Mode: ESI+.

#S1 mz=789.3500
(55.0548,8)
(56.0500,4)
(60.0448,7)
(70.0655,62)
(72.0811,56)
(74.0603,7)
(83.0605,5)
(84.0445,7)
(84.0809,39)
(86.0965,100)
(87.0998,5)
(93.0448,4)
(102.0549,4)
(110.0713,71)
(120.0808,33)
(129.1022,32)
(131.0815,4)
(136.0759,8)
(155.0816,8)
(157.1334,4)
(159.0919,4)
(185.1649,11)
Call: Low-mass fragments fit 110.0713 C5H8N3+, 86.0965 C5H12N+, 84.0809 C5H10N+, 72.0811 C4H10N+, 70.0655 C4H8N+. Often a marker: 110.0713 (histidine immonium), 86.0965 (leucine or isoleucine immonium), 84.0809 (lysine or pipecolate immonium); isomers are possible. Retention 4.4 min.

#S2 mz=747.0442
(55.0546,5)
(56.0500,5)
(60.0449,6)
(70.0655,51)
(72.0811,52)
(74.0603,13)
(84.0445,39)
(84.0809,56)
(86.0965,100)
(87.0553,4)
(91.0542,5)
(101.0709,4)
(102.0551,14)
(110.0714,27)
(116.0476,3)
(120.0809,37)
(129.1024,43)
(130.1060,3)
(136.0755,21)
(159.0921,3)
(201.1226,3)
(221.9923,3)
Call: Low-mass fragments fit 129.1024 C6H13N2O+, 86.0965 C5H12N+, 84.0809 C5H10N+, 72.0811 C4H10N+, 70.0655 C4H8N+. Often a marker: 86.0965 (leucine or isoleucine immonium), 84.0809 (lysine or pipecolate immonium), 70.0655 (proline immonium); isomers are possible. Retention 4.4 min.

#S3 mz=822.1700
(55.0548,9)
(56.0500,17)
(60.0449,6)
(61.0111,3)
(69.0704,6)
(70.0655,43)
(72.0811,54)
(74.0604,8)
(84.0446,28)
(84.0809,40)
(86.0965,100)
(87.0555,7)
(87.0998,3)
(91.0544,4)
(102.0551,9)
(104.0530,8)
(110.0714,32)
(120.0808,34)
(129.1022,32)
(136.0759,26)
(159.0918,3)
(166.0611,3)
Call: Low-mass fragments fit 120.0808 C8H10N+, 86.0965 C5H12N+, 84.0809 C5H10N+, 72.0811 C4H10N+, 70.0655 C4H8N+. Often a marker: 120.0808 (phenylalanine immonium), 84.0809 (lysine or pipecolate immonium), 70.0655 (proline immonium); isomers are possible. Retention 4.7 min.

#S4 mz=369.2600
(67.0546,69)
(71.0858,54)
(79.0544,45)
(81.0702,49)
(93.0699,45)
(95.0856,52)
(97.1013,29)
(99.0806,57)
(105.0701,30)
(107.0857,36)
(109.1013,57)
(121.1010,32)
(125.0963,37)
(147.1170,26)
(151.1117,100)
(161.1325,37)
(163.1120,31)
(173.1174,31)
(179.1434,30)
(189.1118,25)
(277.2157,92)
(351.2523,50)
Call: Low-mass fragments fit 151.1117 C10H15O+, 109.1013 C8H13+, 99.0806 C6H11O+, 71.0858 C5H11+, 67.0546 C5H7+. Candidate ion formulas, none certain: C19H38NaO5+ 0.11. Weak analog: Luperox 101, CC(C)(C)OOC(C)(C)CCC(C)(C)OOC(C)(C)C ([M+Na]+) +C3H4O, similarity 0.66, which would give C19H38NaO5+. Retention 5.0 min.

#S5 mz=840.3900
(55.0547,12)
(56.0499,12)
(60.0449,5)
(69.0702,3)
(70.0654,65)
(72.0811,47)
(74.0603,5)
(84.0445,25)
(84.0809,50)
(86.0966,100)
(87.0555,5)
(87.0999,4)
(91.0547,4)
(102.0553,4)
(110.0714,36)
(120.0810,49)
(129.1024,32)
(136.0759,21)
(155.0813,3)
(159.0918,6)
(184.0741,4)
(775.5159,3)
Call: Low-mass fragments fit 120.0810 C8H10N+, 86.0966 C5H12N+, 84.0809 C5H10N+, 72.0811 C4H10N+, 70.0654 C4H8N+. Often a marker: 120.0810 (phenylalanine immonium), 84.0809 (lysine or pipecolate immonium), 70.0654 (proline immonium); isomers are possible. Retention 5.1 min.

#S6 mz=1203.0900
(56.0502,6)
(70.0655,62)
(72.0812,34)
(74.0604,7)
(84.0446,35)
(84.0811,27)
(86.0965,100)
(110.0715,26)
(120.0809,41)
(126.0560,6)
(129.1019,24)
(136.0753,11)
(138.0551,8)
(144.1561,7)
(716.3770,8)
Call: Low-mass fragments fit 120.0809 C8H10N+, 86.0965 C5H12N+, 84.0446 C4H6NO+, 72.0812 C4H10N+, 70.0655 C4H8N+. Often a marker: 120.0809 (phenylalanine immonium), 86.0965 (leucine or isoleucine immonium), 84.0446 (glutamate or glutamine fragment); isomers are possible. Retention 5.2 min.

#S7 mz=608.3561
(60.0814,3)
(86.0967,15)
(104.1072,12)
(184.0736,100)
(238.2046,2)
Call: Low-mass fragments fit 104.1072 C5H14NO+, 86.0967 C5H12N+. Candidate ion formulas, none certain: C34H51NNaO7+ 0.18. Retention 6.0 min.

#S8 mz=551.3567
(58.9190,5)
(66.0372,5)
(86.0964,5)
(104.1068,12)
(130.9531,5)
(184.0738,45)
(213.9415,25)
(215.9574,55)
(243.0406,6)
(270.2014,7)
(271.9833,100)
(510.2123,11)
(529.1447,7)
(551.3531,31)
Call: Low-mass fragments fit 104.1068 C5H14NO+, 86.0964 C5H12N+. Retention 6.2 min.

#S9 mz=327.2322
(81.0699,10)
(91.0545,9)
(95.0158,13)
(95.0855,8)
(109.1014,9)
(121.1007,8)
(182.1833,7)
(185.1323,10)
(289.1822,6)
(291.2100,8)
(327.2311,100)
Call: Best ion formula, uncertain: C22H31O2+. Retention 6.3 min.

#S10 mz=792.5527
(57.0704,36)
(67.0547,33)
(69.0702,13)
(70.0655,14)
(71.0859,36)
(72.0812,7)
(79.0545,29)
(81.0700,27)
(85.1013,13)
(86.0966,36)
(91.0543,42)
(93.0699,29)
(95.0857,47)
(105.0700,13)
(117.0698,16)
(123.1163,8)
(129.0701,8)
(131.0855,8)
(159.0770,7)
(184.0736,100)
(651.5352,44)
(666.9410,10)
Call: Mass differences fit C2H8NO4P to 651.5352. Best ion formula, uncertain: C45H79NO8P+. Likely class: Glycerophospholipids. Retention 6.7 min.

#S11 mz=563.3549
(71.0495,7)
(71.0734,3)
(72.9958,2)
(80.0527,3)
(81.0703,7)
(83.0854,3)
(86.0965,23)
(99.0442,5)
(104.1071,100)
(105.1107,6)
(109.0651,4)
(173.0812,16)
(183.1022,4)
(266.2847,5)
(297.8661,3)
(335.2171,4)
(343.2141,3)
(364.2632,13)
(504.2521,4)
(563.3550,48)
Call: Low-mass fragments fit 104.1071 C5H14NO+, 99.0442 C5H7O2+, 86.0965 C5H12N+, 81.0703 C6H9+, 71.0495 C4H7O+. Often a marker: 104.1071 (choline), 86.0965 (leucine or isoleucine immonium); isomers are possible. Retention 6.8 min.

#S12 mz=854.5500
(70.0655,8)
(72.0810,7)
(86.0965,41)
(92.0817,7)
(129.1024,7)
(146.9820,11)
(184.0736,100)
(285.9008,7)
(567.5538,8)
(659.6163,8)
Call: Low-mass fragments fit 129.1024 C6H13N2O+, 86.0965 C5H12N+, 72.0810 C4H10N+, 70.0655 C4H8N+. Retention 7.0 min.

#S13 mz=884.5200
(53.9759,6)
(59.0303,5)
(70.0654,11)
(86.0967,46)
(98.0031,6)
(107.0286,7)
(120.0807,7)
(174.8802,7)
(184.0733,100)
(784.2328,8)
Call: Low-mass fragments fit 120.0807 C8H10N+, 86.0967 C5H12N+, 70.0654 C4H8N+. Retention 7.2 min.

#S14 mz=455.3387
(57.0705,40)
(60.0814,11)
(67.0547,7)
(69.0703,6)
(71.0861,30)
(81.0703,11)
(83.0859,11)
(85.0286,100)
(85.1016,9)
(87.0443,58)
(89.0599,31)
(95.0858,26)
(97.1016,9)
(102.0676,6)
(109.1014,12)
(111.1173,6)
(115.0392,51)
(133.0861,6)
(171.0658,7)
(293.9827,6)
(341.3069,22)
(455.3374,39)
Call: Best ion formula, uncertain: C26H47O6+. Retention 7.5 min.

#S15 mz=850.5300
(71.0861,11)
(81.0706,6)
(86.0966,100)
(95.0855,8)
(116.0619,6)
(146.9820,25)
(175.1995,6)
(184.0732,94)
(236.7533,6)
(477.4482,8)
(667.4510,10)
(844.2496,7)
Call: Low-mass fragments fit 95.0855 C7H11+, 86.0966 C5H12N+, 81.0706 C6H9+, 71.0861 C5H11+. Retention 8.0 min.

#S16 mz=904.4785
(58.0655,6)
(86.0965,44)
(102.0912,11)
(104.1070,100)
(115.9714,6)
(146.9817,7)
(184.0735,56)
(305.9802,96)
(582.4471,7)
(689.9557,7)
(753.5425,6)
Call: Low-mass fragments fit 104.1070 C5H14NO+, 86.0965 C5H12N+, 58.0655 C3H8N+. Often a marker: 104.1070 (choline); isomers are possible. Retention 8.2 min.

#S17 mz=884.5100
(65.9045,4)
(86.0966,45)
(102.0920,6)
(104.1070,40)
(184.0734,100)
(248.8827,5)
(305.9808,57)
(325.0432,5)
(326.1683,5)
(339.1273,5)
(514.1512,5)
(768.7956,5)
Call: Low-mass fragments fit 104.1070 C5H14NO+, 102.0920 C5H12NO+, 86.0966 C5H12N+. Often a marker: 104.1070 (choline); isomers are possible. Retention 8.2 min.

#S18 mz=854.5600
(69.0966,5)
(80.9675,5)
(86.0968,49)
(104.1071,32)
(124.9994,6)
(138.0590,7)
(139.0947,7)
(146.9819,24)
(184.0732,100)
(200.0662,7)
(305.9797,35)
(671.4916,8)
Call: Low-mass fragments fit 104.1071 C5H14NO+, 86.0968 C5H12N+. Often a marker: 104.1071 (choline); isomers are possible. Retention 8.4 min.

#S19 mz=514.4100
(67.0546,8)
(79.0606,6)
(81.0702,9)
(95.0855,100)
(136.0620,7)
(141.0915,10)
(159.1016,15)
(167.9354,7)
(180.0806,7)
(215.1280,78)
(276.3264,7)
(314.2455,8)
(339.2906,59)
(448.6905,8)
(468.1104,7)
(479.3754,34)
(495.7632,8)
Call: Low-mass fragments fit 159.1016 C8H15O3+, 141.0915 C8H13O2+, 95.0855 C7H11+, 81.0702 C6H9+, 67.0546 C5H7+. Candidate ion formulas, none certain: C29H56NO6+ 0.88. Retention 8.8 min.

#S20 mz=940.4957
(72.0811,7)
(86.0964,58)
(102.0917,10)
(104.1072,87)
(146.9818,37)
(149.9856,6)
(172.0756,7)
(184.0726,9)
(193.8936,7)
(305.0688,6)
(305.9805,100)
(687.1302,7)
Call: Low-mass fragments fit 104.1072 C5H14NO+, 102.0917 C5H12NO+, 86.0964 C5H12N+, 72.0811 C4H10N+. Often a marker: 104.1072 (choline); isomers are possible. Retention 9.1 min.

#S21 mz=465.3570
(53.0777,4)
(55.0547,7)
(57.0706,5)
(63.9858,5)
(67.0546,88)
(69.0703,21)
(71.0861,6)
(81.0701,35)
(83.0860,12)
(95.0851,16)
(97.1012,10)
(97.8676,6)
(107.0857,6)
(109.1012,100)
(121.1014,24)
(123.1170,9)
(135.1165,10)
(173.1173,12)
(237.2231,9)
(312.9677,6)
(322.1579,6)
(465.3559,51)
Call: Low-mass fragments fit 121.1014 C9H13+, 109.1012 C8H13+, 81.0701 C6H9+, 69.0703 C5H9+, 67.0546 C5H7+. Candidate ion formulas, none certain: C28H49O5+ 0.87. Top candidate: [M+H]+ of C28H48O5. Retention 9.2 min.

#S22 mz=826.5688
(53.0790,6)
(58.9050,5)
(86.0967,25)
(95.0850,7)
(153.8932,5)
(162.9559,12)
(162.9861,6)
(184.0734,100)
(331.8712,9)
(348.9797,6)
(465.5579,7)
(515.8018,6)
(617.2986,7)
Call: Low-mass fragments fit 95.0850 C7H11+, 86.0967 C5H12N+. Retention 9.2 min.

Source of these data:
Source: Mus musculus
MS platform: Q Exactive
Study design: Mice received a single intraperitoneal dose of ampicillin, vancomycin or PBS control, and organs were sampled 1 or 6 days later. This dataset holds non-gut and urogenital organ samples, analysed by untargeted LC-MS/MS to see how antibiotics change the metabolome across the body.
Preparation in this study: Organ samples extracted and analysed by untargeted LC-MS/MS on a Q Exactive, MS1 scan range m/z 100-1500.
This injection: material: thymus; sex: female
Study: ABX 3D Mouse Plates 22-28
Repository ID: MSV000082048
